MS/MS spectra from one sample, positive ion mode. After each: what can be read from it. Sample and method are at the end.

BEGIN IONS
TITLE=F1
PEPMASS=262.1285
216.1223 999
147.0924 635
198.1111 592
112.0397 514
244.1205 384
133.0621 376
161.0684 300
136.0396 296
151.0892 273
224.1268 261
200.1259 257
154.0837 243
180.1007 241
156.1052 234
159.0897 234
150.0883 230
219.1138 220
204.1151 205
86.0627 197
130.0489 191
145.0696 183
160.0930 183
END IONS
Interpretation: The ion is C11H20NO6+. This scan alone may not settle the call. RT = 0.4 min

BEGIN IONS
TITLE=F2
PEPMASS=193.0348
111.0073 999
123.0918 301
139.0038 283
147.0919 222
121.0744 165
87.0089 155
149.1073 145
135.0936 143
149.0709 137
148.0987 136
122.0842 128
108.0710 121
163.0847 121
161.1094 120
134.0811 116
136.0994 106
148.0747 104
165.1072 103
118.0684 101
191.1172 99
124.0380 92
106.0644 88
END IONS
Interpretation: Tentatively Citric acid, O=C(O)CC(O)(CC(=O)O)C(=O)O (C6H8O7, [M+H]+). Some main peaks are unassigned, so the spectrum may be mixed. RT = 0.4 min

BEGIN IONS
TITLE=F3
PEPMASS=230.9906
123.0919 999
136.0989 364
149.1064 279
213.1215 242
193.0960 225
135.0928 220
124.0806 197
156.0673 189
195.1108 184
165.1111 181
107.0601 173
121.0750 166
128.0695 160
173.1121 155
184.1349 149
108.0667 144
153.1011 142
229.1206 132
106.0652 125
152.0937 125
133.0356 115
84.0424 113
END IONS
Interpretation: Ion formula probably C6H8KO7+. Another ion of the same compound would help confirm this. Some main peaks are unassigned, so the spectrum may be mixed. RT = 0.5 min

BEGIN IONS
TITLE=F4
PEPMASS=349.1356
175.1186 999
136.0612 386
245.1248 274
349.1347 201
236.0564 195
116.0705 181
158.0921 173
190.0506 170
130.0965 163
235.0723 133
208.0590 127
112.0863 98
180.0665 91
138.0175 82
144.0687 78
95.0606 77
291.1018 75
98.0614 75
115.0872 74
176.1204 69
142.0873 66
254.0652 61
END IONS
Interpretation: C12H21N4O8+; most likely C12H20N4O8 as [M+H]+. No structure assigned. (p = 0.90). RT = 0.5 min.
Ranked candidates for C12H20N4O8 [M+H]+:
N=C(N)NCCCC(NC(=O)C(O)(CC(=O)O)CC(=O)O)C(=O)O: 26%
N2-(2-Carboxymethyl-2-hydroxysuccinoyl)arginine, COC(=O)C(O)(CC(=O)O)C(=O)NC(CCCNC(=N)N)C(=O)O: 6%
none of these: 68%
Peak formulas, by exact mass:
349.1347 C12H21N4O8+ (precursor)
254.0652 C11H12NO6+
245.1248 C9H17N4O4+
236.0564 C11H10NO5+
235.0723 C11H11N2O4+
208.0590 C10H10NO4+
190.0506 C10H8NO3+
180.0665 C9H10NO3+
175.1186 C6H15N4O2+
158.0921 C6H12N3O2+
142.0873 C7H12NO2+
138.0175 C6H4NO3+
136.0612 C4H10NO4+
130.0965 C5H12N3O+
116.0705 C5H10NO2+
115.0872 C5H11N2O+
112.0863 C5H10N3+
95.0606 C5H7N2+

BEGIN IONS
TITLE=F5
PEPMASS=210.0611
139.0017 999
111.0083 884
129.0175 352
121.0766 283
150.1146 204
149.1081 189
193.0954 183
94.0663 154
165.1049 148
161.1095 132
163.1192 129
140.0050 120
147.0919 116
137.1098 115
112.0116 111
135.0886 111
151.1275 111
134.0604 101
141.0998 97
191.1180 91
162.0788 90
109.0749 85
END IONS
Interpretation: Ion formula probably C6H12NO7+. (p = 0.87). RT = 0.5 min.
Peak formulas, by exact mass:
129.0175 C5H5O4+
111.0083 C5H3O3+

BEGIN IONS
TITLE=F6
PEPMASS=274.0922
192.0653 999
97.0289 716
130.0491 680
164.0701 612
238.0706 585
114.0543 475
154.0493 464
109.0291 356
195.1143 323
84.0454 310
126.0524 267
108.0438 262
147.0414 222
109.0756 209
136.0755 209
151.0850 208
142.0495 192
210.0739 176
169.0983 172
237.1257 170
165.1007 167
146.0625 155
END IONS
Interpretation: C11H16NO7+; most likely C11H15NO7 as [M+H]+. No structure assigned. Likely class: Carboxylic acids and derivatives. (p = 0.71). RT = 0.5 min.
Ranked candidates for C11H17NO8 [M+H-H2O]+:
O=C(O)C1CCC(=O)N1CC1(O)OCC(O)C(O)C1O: 8%
N-Fructosyl pyroglutamate, O=C(O)C1CCC(=O)N1CC1(O)OC(CO)C(O)C1O: 7%
none of these: 85%
Peak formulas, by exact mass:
238.0706 C11H12NO5+
192.0653 C10H10NO3+
164.0701 C9H10NO2+
154.0493 C7H8NO3+
142.0495 C6H8NO3+
136.0755 C8H10NO+
130.0491 C5H8NO3+
114.0543 C5H8NO2+
109.0291 C6H5O2+
108.0438 C6H6NO+
97.0289 C5H5O2+
84.0454 C4H6NO+

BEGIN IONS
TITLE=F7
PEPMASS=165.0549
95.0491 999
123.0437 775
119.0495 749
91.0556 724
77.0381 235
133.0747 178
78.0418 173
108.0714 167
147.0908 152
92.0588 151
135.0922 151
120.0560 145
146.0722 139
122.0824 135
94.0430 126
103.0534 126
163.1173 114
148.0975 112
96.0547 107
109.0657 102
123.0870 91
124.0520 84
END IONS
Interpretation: The ion is C9H9O3+. This scan alone may not settle the call. (p = 0.97). RT = 0.5 min.
Peak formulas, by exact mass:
123.0437 C7H7O2+
120.0560 C8H8O+•
119.0495 C8H7O+
109.0657 C7H9O+
103.0534 C8H7+
95.0491 C6H7O+
77.0381 C6H5+

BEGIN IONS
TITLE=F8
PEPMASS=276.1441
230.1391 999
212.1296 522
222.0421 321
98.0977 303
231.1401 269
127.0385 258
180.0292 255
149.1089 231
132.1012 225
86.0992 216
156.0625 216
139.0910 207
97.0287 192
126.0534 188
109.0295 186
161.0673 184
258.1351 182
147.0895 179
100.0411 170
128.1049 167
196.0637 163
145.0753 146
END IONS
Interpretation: The ion is C12H22NO6+. RT = 0.6 min

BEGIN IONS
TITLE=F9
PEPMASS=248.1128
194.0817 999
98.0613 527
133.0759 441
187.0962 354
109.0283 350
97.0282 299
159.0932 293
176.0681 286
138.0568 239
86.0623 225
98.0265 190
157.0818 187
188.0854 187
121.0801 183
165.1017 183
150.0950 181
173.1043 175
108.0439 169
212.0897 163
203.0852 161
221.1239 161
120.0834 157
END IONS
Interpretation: Ion formula probably C10H18NO6+. RT = 0.6 min

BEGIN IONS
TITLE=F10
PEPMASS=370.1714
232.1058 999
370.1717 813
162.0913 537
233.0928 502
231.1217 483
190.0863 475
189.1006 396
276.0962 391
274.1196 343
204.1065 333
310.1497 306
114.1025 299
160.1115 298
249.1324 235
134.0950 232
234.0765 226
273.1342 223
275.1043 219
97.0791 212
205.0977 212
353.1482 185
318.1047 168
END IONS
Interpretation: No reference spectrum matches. No formula scored well. Neutral losses: C2H4O2 to 310.1497. By mass alone: 160.1115 C11H14N+. RT = 0.7 min

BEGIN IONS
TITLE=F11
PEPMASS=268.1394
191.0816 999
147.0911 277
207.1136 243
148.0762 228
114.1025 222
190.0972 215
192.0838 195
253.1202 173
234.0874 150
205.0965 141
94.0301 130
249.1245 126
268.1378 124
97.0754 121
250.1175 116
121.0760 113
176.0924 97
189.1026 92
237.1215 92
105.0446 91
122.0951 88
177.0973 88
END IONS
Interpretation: Ion formula probably C11H18N5O3+. This scan alone may not settle the call. (p = 0.63). RT = 0.7 min.
Peak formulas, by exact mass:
268.1378 C11H18N5O3+ (precursor)
191.0816 C10H11N2O2+
190.0972 C10H12N3O+
177.0973 C5H13N4O3+
176.0924 C8H10N5+
148.0762 C9H10NO+
147.0911 C9H11N2+
121.0760 C7H9N2+
114.1025 C5H12N3+
105.0446 C6H5N2+
97.0754 C5H9N2+

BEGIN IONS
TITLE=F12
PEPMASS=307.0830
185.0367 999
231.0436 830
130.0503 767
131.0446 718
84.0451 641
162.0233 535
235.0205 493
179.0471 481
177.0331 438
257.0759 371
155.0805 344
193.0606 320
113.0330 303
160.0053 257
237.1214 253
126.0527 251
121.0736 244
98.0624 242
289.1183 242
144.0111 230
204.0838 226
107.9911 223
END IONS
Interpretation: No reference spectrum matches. No formula scored well. By mass alone: 130.0503 C5H8NO3+, 84.0451 C4H6NO+. RT = 0.7 min

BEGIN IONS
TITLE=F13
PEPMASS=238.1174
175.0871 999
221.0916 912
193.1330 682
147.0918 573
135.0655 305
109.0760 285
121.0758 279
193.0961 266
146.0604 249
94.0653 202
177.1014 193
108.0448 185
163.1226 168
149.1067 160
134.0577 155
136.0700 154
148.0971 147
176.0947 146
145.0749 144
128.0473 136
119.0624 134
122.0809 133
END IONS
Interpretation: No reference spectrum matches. No formula scored well. Neutral losses: NH3 to 221.0916, CH3NO to 193.0961, C5H7NO3 to 109.0760. By mass alone: 163.1226 C10H15N2+, 149.1067 C9H13N2+, 121.0758 C7H9N2+, 109.0760 C6H9N2+, 94.0653 C6H8N+. RT = 0.7 min

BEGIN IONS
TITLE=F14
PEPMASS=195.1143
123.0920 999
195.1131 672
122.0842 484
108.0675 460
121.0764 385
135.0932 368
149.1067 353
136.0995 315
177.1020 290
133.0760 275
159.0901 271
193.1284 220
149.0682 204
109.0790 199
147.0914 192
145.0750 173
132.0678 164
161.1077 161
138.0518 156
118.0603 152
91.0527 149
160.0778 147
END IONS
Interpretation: Ion formula probably C10H15N2O2+. This scan alone may not settle the call. (p = 0.81). RT = 0.7 min.
Peak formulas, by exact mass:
195.1131 C10H15N2O2+ (precursor)
177.1020 C10H13N2O+
149.1067 C9H13N2+
147.0914 C9H11N2+
145.0750 C9H9N2+
136.0995 C8H12N2+•
133.0760 C8H9N2+
132.0678 C8H8N2+•
123.0920 C7H11N2+
122.0842 C7H10N2+•
121.0764 C7H9N2+
108.0675 C6H8N2+•

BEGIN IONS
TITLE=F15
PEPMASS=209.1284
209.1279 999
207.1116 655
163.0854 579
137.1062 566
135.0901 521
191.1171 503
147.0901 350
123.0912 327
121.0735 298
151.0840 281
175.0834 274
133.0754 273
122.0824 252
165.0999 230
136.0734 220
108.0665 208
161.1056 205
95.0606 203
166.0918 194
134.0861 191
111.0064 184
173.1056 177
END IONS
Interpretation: Ion formula probably C11H17N2O2+. This scan alone may not settle the call. RT = 0.8 min

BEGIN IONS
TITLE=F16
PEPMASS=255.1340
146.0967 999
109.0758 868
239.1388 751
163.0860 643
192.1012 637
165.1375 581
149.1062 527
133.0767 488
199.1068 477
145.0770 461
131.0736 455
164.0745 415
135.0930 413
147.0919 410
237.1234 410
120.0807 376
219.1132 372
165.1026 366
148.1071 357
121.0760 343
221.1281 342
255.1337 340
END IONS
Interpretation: C12H19N2O4+; most likely C12H18N2O4 as [M+H]+. No structure assigned. (p = 0.77). RT = 0.8 min.
Peak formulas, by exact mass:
255.1337 C12H19N2O4+ (precursor)
237.1234 C12H17N2O3+
219.1132 C12H15N2O2+
199.1068 C9H15N2O3+
192.1012 C11H14NO2+
165.1375 C10H17N2+
165.1026 C9H13N2O+
163.0860 C9H11N2O+
149.1062 C9H13N2+
147.0919 C9H11N2+
146.0967 C10H12N+
145.0770 C9H9N2+
133.0767 C8H9N2+
131.0736 C9H9N+•
121.0760 C7H9N2+
120.0807 C8H10N+
109.0758 C6H9N2+

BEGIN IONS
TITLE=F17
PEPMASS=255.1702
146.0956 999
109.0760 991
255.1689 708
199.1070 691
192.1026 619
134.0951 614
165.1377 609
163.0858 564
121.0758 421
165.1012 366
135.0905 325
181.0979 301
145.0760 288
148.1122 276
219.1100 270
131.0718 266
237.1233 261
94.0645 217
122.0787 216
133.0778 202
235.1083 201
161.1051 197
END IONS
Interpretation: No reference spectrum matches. Candidate ion formulas, none certain: C13H23N2O3+, score 0.54. If right, neutral C13H22N2O3, [M+H]+. Assuming C13H23N2O3+: fragments: 199.1070 C9H15N2O3+, 192.1026 C11H14NO2+, 181.0979 C9H13N2O2+, 165.1377 C10H17N2+, 165.1012 C9H13N2O+, 148.1122 C10H14N+, 146.0956 C10H12N+, 135.0905 C8H11N2+, 134.0951 C9H12N+, 121.0758 C7H9N2+, 109.0760 C6H9N2+, 94.0645 C6H8N+. Neutral losses: C4H8 to 199.1070. RT = 0.8 min

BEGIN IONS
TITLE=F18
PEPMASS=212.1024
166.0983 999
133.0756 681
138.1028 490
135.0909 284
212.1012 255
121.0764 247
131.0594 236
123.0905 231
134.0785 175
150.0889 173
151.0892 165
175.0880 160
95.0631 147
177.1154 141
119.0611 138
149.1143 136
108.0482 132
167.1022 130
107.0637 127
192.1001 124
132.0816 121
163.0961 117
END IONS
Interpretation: C9H14N3O3+; most likely C9H13N3O3 as [M+H]+. No structure assigned. (p = 0.79). RT = 0.8 min.
Peak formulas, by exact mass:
212.1012 C9H14N3O3+ (precursor)
166.0983 C8H12N3O+
138.1028 C7H12N3+
135.0909 C8H11N2+
133.0756 C8H9N2+
131.0594 C8H7N2+
123.0905 C7H11N2+
121.0764 C7H9N2+
119.0611 C7H7N2+

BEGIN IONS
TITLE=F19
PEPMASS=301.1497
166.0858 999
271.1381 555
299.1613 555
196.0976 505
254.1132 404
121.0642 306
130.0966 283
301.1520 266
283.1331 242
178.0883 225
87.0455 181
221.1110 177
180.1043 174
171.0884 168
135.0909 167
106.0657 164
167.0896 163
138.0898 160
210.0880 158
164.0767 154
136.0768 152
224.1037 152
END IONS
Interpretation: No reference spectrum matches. No formula scored well. Neutral losses: CH2O to 271.1381. By mass alone: 136.0768 C8H10NO+, 130.0966 C5H12N3O+, 106.0657 C7H8N+. RT = 0.8 min

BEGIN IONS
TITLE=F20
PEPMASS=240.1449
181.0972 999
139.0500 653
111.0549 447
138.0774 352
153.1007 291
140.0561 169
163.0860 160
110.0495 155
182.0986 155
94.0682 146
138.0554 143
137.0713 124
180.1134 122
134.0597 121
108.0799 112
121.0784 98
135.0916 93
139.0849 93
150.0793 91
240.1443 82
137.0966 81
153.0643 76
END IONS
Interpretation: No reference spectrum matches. No formula scored well. By mass alone: 111.0549 C5H7N2O+. RT = 0.8 min

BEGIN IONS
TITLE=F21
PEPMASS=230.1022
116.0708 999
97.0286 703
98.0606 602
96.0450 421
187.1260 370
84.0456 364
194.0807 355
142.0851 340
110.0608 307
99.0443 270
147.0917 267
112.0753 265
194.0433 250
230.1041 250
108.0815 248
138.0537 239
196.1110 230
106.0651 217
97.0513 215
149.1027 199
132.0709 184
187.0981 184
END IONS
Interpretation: Ion formula probably C10H16NO5+. (p = 0.60). RT = 0.8 min.
Peak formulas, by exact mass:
230.1041 C10H16NO5+ (precursor)
194.0807 C10H12NO3+
142.0851 C7H12NO2+
138.0537 C7H8NO2+
116.0708 C5H10NO2+
112.0753 C6H10NO+
110.0608 C6H8NO+
108.0815 C7H10N+
106.0651 C7H8N+
99.0443 C5H7O2+
98.0606 C5H8NO+
97.0286 C5H5O2+
96.0450 C5H6NO+

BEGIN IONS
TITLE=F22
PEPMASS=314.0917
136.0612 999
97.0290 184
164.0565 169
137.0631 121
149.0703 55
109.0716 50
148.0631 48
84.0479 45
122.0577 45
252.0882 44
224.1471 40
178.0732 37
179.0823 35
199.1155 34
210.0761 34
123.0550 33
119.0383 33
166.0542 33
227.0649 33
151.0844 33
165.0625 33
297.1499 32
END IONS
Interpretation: Tentatively 5'-Deoxy-5'-(methylsulfinyl)adenosine, C[S+]([O-])CC1OC(n2cnc3c(N)ncnc32)C(O)C1O (C11H15N5O4S, [M+H]+). (p = 0.50). RT = 0.9 min.
Ranked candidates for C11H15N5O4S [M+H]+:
5'-Deoxy-5'-(methylsulfinyl)adenosine, C[S+]([O-])CC1OC(n2cnc3c(N)ncnc32)C(O)C1O: 50%
none of these: 50%
Peak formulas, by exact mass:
164.0565 C6H6N5O+
149.0703 C8H9N2O+
97.0290 C5H5O2+

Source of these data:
Organism or sample type: Solanum tuberosum
Mass spectrometer: maXis Impact
Flesh color: White
Strain: Atlantic
Material: potato tuber
Treatment: Fries
Method: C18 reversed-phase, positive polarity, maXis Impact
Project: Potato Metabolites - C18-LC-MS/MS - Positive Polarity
